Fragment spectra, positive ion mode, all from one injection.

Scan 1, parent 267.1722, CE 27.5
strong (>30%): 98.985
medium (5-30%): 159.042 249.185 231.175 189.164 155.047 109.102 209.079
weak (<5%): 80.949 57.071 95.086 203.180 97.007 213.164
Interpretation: [M+H]+ of C12H27O4P; probably Tributyl phosphate, CCCCOP(=O)(OCCCC)OCCCC or a near isomer. Likely class: Organic phosphoric acids and derivatives. Confidence 0.70. The spectrum may be mixed. RT = 25.8 min.
Candidates for C12H27O4P [M+H]+, with the chance of each: Tributyl phosphate, CCCCOP(=O)(OCCCC)OCCCC 0.38; Triisobutyl phosphate, CC(C)COP(=O)(OCC(C)C)OCC(C)C 0.04; none of these 0.58
Assigned peaks: 57.071 C4H9+; 95.086 C7H11+; 98.985 H4O4P+; 109.102 C8H13+; 155.047 C4H12O4P+

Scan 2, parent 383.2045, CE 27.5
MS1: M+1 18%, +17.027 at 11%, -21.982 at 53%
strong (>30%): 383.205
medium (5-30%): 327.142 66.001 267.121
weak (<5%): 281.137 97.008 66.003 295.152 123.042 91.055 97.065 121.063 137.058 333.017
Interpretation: [M+Na]+ of C18H32O7; probably Tributyl citrate, CCCCOC(=O)CC(O)(CC(=O)OCCCC)C(=O)OCCCC or a near isomer. Likely class: Carboxylic acids and derivatives. Confidence 0.75. RT = 25.7 min.
Candidates for C18H32O7 [M+Na]+, with the chance of each: Tributyl citrate, CCCCOC(=O)CC(O)(CC(=O)OCCCC)C(=O)OCCCC 0.32; tris(2-methylpropyl) 2-hydroxypropane-1,2,3-tricarboxylate, CC(C)COC(=O)CC(O)(CC(=O)OCC(C)C)C(=O)OCC(C)C 0.14; dibutyl 2-(1-butylperoxyethenyl)-2-hydroxybutanedioate, C=C(OOCCCC)C(O)(CC(=O)OCCCC)C(=O)OCCCC 0.05; none of these 0.49
Assigned peaks: 91.055 C7H7+; 97.065 C6H9O+; 121.063 C6H10NaO+; 123.042 C5H8NaO2+; 137.058 C6H10NaO2+; 267.121 C12H20NaO5+; 281.137 C13H22NaO5+; 295.152 C14H24NaO5+ (loss of C4H8O2); 327.142 C14H24NaO7+ (loss of C4H8); 383.205 C18H32NaO7+ (precursor)

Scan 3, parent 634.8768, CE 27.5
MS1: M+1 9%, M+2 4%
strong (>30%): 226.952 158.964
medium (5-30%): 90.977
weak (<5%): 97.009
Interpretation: Likely inorganic or metal-containing ion. Confidence 0.80. RT = 25.8 min

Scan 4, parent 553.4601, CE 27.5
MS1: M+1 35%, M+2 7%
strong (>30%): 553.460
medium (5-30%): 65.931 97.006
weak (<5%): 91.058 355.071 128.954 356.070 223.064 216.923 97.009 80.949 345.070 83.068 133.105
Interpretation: Composition C35H62NaO3+; not identified further. This ion alone may not settle the call. RT = 25.8 min

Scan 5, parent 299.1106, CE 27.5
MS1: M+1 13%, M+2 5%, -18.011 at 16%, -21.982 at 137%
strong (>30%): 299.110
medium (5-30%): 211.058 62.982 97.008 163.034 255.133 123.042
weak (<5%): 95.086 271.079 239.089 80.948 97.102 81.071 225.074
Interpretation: Likely Triethyl citrate, CCOC(=O)CC(O)(CC(=O)OCC)C(=O)OCC (C12H20O7, [M+Na]+). Likely class: Carboxylic acids and derivatives. Confidence 0.80. RT = 25.7 min.
Candidates for C12H20O7 [M+Na]+, with the chance of each: Triethyl citrate, CCOC(=O)CC(O)(CC(=O)OCC)C(=O)OCC 0.80; none of these 0.20
Assigned peaks: 81.071 C6H9+; 95.086 C7H11+; 97.102 C7H13+; 123.042 C5H8NaO2+; 211.058 C8H12NaO5+ (loss of C4H8O2); 225.074 C9H14NaO5+ (loss of C3H6O2); 239.089 C10H16NaO5+ (loss of C2H4O2); 271.079 C10H16NaO7+ (loss of C2H4); 299.110 C12H20NaO7+ (precursor)

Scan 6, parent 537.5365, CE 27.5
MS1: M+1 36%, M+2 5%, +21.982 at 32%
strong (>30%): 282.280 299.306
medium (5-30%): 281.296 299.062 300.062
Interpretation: Best ion formula, uncertain: C34H69N2O2+. This spectrum alone may not be enough to confirm it. Confidence 0.78. RT = 25.7 min.
Candidates for C34H68N2O2 [M+H]+, with the chance of each: N-[2-(hexadecanoylamino)ethyl]hexadecanamide, CCCCCCCCCCCCCCCC(=O)NCCNC(=O)CCCCCCCCCCCCCCC 0.48; none of these 0.52
Assigned peaks: 281.296 C18H37N2+; 282.280 C18H36NO+; 299.306 C18H39N2O+

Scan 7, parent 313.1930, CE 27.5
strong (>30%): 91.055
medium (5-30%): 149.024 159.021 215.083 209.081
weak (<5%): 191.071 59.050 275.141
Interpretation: Small ions: 91.055 C7H7+. Candidate ion formulas, none certain: C17H30O3P+ 0.41. The spectrum may be mixed. RT = 25.7 min

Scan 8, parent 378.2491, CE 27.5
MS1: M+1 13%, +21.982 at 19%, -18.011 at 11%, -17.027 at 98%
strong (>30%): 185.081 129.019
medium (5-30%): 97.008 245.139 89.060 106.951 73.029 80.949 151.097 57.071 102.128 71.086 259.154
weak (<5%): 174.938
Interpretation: Likely Tributyl citrate, CCCCOC(=O)CC(O)(CC(=O)OCCCC)C(=O)OCCCC (C18H32O7, [M+NH4]+). Likely class: Carboxylic acids and derivatives. Confidence 0.78. RT = 25.8 min.
Candidates for C18H32O7 [M+NH4]+, with the chance of each: Tributyl citrate, CCCCOC(=O)CC(O)(CC(=O)OCCCC)C(=O)OCCCC 0.78; tris(2-methylpropyl) 2-hydroxypropane-1,2,3-tricarboxylate, CC(C)COC(=O)CC(O)(CC(=O)OCC(C)C)C(=O)OCC(C)C 0.05; none of these 0.17
Assigned peaks: 57.071 C4H9+; 71.086 C5H11+; 73.029 C3H5O2+; 89.060 C4H9O2+; 129.019 C5H5O4+; 151.097 C6H15O4+; 185.081 C9H13O4+; 245.139 C12H21O5+; 259.154 C13H23O5+

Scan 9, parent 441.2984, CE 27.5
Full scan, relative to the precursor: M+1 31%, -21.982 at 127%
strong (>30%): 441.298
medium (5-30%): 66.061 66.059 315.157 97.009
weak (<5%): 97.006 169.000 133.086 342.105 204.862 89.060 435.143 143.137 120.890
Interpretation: Best ion formula, uncertain: C26H42NaO4+. A better scan would help confirm this. RT = 25.7 min

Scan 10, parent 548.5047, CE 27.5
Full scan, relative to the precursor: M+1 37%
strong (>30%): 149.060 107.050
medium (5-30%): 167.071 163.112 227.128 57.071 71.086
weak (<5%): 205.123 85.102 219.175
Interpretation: [M+NH4]+ of C35H62O3; probably Irganox 1076, CCCCCCCCCCCCCCCCCCOC(=O)CCc1cc(C(C)(C)C)c(O)c(C(C)(C)C)c1 or a near isomer. Likely class: Fatty Acyls. Confidence 0.83. RT = 25.7 min.
Candidates for C35H62O3 [M+NH4]+, with the chance of each: Irganox 1076, CCCCCCCCCCCCCCCCCCOC(=O)CCc1cc(C(C)(C)C)c(O)c(C(C)(C)C)c1 0.83; none of these 0.17
Assigned peaks: 57.071 C4H9+; 71.086 C5H11+; 85.102 C6H13+; 107.050 C7H7O+; 149.060 C9H9O2+; 163.112 C11H15O+; 167.071 C9H11O3+; 205.123 C13H17O2+

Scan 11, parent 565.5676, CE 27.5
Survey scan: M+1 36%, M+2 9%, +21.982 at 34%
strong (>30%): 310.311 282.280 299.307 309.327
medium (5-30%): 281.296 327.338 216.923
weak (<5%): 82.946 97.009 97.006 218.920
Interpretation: [M+H]+ of C36H72N2O2; probably N-[2-(hexadecanoylamino)ethyl]octadecanamide, CCCCCCCCCCCCCCCCCC(=O)NCCNC(=O)CCCCCCCCCCCCCCC or a near isomer. Likely class: Fatty Acyls. Confidence 0.73. RT = 25.7 min.
Candidates for C36H72N2O2 [M+H]+, with the chance of each: N-[2-(hexadecanoylamino)ethyl]octadecanamide, CCCCCCCCCCCCCCCCCC(=O)NCCNC(=O)CCCCCCCCCCCCCCC 0.73; none of these 0.27
Assigned peaks: 281.296 C18H37N2+; 282.280 C18H36NO+; 299.307 C18H39N2O+; 309.327 C20H41N2+; 310.311 C20H40NO+; 327.338 C20H43N2O+

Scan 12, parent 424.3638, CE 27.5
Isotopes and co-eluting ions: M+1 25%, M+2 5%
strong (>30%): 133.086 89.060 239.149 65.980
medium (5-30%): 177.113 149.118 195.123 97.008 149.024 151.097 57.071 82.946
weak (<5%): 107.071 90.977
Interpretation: [M+NH4]+ of C22H46O6; probably Laureth-5, CCCCCCCCCCCCOCCOCCOCCOCCOCCO or a near isomer. Likely class: Organooxygen compounds. Confidence 0.74. RT = 25.8 min.
Candidates for C22H46O6 [M+NH4]+, with the chance of each: Laureth-5, CCCCCCCCCCCCOCCOCCOCCOCCOCCO 0.47; CCCCCCCCCCC(C)OCCOCCOCCOCCOCCO 0.17; CCCCCCCCCC(CC)OCCOCCOCCOCCOCCO 0.09; CCCCCCCC(CCCC)OCCOCCOCCOCCOCCO 0.04; none of these 0.23
Assigned peaks: 57.071 C4H9+; 107.071 C4H11O3+; 149.118 C7H17O3+; 151.097 C6H15O4+; 195.123 C8H19O5+; 239.149 C10H23O6+

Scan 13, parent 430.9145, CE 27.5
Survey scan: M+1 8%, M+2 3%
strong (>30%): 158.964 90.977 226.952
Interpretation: Reads as salt cluster ion (C6H6O12Na7+). Confidence 0.84. RT = 25.8 min

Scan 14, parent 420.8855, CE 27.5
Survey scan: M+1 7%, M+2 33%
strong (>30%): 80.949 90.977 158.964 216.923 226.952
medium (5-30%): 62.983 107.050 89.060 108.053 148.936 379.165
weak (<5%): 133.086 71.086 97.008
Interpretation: Likely inorganic or metal-containing ion. Confidence 0.80. RT = 25.8 min

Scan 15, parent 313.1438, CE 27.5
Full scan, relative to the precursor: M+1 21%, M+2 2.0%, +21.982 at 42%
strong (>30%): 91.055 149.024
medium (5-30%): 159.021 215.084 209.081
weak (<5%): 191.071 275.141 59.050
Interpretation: [M+H]+ of C19H20O4; probably Benzyl butyl phthalate, CCCCOC(=O)c1ccccc1C(=O)OCc1ccccc1 or a near isomer. Likely class: Benzene and substituted derivatives. Confidence 0.83. RT = 25.7 min.
Candidates for C19H20O4 [M+H]+, with the chance of each: Benzyl butyl phthalate, CCCCOC(=O)c1ccccc1C(=O)OCc1ccccc1 0.83; none of these 0.17
Assigned peaks: 91.055 C7H7+; 149.024 C8H5O3+; 191.071 C11H11O3+; 209.081 C11H13O4+

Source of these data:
Organism or sample type: Homo sapiens
Acquired on: Thermo Q Exactive Orbitrap
Treatment: adipogenic differentiation cocktail
Time: day 12
Method: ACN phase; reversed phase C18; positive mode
Extract: ACN phase
Material: Adipocyte spheroids
Strain: TERT-hWA
Title: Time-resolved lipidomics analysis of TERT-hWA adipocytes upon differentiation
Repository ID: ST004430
